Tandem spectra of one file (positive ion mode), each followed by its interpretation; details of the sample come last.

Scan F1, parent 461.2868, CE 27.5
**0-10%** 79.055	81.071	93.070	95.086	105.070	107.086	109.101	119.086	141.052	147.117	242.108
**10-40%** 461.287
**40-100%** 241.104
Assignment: Small ions: 107.086 C8H11+. Tentative formulas, best first: C25H42NaO6+ (92% of fragment height).

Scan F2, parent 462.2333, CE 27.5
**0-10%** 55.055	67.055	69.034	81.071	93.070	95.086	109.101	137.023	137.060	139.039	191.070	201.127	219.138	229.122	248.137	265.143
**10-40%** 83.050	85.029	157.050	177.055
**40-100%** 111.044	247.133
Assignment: Ion formula probably C21H36NO10+.
Fragment ions: 55.055 C4H7+ | 67.055 C5H7+ | 69.034 C4H5O+ | 81.071 C6H9+ | 83.050 C5H7O+ | 85.029 C4H5O2+ | 93.070 C7H9+ | 95.086 C7H11+ | 109.101 C8H13+ | 111.044 C6H7O2+ | 137.023 C7H5O3+ | 137.060 C8H9O2+ | 139.039 C7H7O3+ | 157.050 C7H9O4+ | 177.055 C10H9O3+ | 191.070 C11H11O3+ | 201.127 C14H17O+ | 219.138 C14H19O2+ | 229.122 C15H17O2+ | 247.133 C15H19O3+

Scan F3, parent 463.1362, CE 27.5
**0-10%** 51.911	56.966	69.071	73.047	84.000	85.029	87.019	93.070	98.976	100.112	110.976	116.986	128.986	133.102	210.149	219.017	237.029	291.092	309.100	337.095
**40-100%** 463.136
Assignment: Small ions: 133.102 C10H13+, 100.112 C6H14N+, 93.070 C7H9+, 85.029 C4H5O2+.
